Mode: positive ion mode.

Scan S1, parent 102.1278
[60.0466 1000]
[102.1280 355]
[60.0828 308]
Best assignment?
Best ion formula, uncertain: C6H16N+. Some main peaks are unassigned, so the spectrum may be mixed. RT = 6 s

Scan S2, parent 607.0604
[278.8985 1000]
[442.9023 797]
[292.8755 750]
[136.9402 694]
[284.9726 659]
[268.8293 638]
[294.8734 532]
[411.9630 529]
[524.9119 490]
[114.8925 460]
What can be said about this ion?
Likely inorganic or metal-containing ion. RT = 22 s

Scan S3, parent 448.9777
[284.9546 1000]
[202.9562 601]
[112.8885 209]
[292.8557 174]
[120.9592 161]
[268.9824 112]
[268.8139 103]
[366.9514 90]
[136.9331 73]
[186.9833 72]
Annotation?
Likely inorganic or metal-containing ion. RT = 23 s

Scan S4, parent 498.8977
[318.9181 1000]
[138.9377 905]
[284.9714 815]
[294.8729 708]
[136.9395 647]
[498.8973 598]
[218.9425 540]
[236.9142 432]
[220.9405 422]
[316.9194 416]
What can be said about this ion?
Likely inorganic or metal-containing ion. RT = 24 s

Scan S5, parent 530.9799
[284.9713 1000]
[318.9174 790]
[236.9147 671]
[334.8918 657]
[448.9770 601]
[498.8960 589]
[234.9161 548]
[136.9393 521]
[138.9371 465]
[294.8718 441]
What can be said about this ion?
Likely inorganic or metal-containing ion. RT = 24 s

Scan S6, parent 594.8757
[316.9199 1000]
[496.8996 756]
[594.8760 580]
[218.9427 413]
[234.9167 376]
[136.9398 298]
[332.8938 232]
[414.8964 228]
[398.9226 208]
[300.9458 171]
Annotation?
Likely inorganic or metal-containing ion. RT = 24 s

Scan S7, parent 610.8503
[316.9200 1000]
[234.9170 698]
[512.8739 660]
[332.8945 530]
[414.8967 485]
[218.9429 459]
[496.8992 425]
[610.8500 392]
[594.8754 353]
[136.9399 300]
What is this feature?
Likely inorganic or metal-containing ion. RT = 24 s

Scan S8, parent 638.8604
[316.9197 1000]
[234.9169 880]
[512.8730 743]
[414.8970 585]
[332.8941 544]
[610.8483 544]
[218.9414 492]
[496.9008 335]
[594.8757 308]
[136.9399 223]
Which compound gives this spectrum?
Likely inorganic or metal-containing ion. RT = 24 s

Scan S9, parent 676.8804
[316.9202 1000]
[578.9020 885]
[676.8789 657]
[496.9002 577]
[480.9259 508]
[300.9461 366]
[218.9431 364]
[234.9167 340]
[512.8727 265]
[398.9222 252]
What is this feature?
Likely inorganic or metal-containing ion. RT = 24 s

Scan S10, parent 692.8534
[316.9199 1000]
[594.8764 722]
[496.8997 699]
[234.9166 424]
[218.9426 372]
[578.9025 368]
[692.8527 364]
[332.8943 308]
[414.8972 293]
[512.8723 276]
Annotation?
Likely inorganic or metal-containing ion. RT = 25 s

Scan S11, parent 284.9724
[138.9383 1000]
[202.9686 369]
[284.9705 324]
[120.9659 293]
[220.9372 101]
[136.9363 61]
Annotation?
Likely inorganic or metal-containing ion. RT = 26 s

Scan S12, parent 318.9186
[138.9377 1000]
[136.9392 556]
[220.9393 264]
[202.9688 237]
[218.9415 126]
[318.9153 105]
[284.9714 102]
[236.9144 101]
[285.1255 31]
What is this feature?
Likely inorganic or metal-containing ion. RT = 26 s

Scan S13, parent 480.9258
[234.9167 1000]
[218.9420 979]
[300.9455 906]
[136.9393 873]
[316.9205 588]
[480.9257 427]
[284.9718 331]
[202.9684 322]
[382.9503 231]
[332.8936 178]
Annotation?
Likely inorganic or metal-containing ion. RT = 27 s

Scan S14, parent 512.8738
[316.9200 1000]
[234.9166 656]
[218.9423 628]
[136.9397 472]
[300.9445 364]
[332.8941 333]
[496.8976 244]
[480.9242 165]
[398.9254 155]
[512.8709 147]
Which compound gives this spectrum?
Likely inorganic or metal-containing ion. RT = 27 s

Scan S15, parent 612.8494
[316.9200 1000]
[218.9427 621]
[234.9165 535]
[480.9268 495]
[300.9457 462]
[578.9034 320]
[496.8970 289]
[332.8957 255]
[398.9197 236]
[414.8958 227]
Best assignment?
Likely inorganic or metal-containing ion. RT = 27 s

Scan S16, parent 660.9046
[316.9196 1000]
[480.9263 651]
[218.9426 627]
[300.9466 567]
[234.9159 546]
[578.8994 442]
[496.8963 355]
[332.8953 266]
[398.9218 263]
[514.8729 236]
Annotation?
Likely inorganic or metal-containing ion. RT = 28 s

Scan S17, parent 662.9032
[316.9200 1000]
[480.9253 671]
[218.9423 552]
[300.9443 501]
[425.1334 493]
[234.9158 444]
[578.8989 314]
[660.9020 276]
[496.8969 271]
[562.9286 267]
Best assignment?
Likely inorganic or metal-containing ion. RT = 28 s

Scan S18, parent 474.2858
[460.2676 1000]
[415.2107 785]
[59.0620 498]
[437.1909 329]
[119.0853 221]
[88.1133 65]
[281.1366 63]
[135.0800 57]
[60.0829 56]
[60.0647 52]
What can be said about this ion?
Losses from the precursor: C3H9N to 415.2107. Fragments with one fitting formula: 88.1133 C5H14N+. RT = 35 s

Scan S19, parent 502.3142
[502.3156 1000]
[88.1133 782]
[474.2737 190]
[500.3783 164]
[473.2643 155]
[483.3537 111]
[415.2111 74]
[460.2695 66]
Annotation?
Fragments with one fitting formula: 88.1133 C5H14N+. Candidate ion formulas, none certain: C22H49NO9P+ (score 0.10, explains 49%); C29H44NO6+ (score 0.09, explains 49%). RT = 35 s

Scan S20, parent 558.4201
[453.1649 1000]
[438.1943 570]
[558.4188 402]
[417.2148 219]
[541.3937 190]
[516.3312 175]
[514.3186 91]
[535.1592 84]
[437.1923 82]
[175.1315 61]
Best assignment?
Best ion formula, uncertain: C27H60NO10+. A better scan would help confirm this. Some main peaks are unassigned, so the spectrum may be mixed. RT = 37 s

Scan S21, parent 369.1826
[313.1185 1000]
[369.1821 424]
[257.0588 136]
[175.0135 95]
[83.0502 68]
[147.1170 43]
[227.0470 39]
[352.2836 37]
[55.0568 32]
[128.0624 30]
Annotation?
Best ion formula, uncertain: C21H25N2O4+. RT = 49 s.
Fragment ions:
369.1821: C21H25N2O4+ (precursor)
313.1185: C17H17N2O4+ loss of C4H8
147.1170: C11H15+
83.0502: C5H7O+

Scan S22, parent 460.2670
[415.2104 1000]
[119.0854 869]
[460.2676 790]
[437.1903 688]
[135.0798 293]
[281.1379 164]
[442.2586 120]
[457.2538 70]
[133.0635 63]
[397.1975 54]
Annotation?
Losses from the precursor: H2O to 442.2586, C2H7N to 415.2104. RT = 58 s

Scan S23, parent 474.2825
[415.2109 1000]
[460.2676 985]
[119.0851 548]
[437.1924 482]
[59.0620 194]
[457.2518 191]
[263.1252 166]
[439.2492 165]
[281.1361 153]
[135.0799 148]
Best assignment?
Losses from the precursor: H2O + NH3 to 439.2492, C3H9N to 415.2109. RT = 58 s

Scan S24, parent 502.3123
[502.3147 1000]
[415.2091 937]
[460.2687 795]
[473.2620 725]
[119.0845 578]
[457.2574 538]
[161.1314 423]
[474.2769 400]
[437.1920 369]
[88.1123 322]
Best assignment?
Best ion formula, uncertain: C29H44NO6+. RT = 59 s.
Fragment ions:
502.3147: C29H44NO6+ (precursor)
460.2687: C26H38NO6+ loss of C3H6
457.2574: C27H37O6+ loss of C2H7N
415.2091: C24H31O6+ loss of C5H13N
161.1314: C12H17+
119.0845: C9H11+
88.1123: C5H14N+

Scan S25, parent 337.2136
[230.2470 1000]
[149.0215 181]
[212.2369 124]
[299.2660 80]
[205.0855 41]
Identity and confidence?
Best ion formula, uncertain: C21H30NaO2+. This ion alone may not settle the call. Some main peaks are unassigned, so the spectrum may be mixed. RT = 63 s

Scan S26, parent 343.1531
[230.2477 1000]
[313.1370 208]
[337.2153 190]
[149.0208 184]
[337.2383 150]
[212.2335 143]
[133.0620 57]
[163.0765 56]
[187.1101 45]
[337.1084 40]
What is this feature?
Best ion formula, uncertain: C20H23O5+. A better scan would help confirm this. Some main peaks are unassigned, so the spectrum may be mixed. RT = 63 s

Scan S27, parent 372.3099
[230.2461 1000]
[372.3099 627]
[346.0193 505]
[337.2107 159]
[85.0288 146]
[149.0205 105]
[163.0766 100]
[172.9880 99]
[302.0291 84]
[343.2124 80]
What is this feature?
Best ion formula, uncertain: C21H42NO4+. A better scan would help confirm this. RT = 63 s.
Fragment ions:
372.3099: C21H42NO4+ (precursor)
230.2461: C14H32NO+
163.0766: C10H11O2+
85.0288: C4H5O2+

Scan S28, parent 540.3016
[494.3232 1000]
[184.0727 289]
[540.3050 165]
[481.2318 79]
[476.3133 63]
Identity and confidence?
Best ion formula, uncertain: C26H48NNaO7P+. This ion alone may not settle the call. RT = 67 s

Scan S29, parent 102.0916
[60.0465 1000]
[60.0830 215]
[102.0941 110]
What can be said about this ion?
Best ion formula, uncertain: C5H12NO+. Some main peaks are unassigned, so the spectrum may be mixed. RT = 67 s

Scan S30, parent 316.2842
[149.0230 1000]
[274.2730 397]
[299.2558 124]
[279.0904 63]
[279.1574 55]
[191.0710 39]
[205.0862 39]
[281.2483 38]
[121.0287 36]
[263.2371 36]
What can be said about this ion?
Ion formula C18H38NO3+; adduct and structure open. RT = 68 s

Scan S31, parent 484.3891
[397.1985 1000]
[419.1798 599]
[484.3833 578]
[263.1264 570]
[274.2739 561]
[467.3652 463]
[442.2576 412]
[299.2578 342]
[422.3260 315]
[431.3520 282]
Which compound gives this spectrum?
Losses from the precursor: NH3 to 467.3652. RT = 69 s

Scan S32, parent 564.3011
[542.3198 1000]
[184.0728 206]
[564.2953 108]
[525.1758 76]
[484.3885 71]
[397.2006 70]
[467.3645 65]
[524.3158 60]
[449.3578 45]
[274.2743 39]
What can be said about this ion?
Best ion formula, uncertain: C28H48NNaO7P+. This ion alone may not settle the call. Some main peaks are unassigned, so the spectrum may be mixed. RT = 69 s

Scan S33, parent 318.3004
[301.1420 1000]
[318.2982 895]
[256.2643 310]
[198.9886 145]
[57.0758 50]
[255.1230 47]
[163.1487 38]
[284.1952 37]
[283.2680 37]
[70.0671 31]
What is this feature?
Ion formula C18H40NO3+; adduct and structure open. A better scan would help confirm this. RT = 70 s

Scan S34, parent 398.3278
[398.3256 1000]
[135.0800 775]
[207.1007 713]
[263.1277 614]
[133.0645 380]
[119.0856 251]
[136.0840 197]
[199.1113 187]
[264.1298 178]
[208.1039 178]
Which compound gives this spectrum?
Best ion formula, uncertain: C23H44NO4+. RT = 73 s.
Fragment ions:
398.3256: C23H44NO4+ (precursor)
207.1007: C12H15O3+
199.1113: C14H15O+
135.0800: C9H11O+
133.0645: C9H9O+
119.0856: C9H11+

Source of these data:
Run type: pooled QC
Title: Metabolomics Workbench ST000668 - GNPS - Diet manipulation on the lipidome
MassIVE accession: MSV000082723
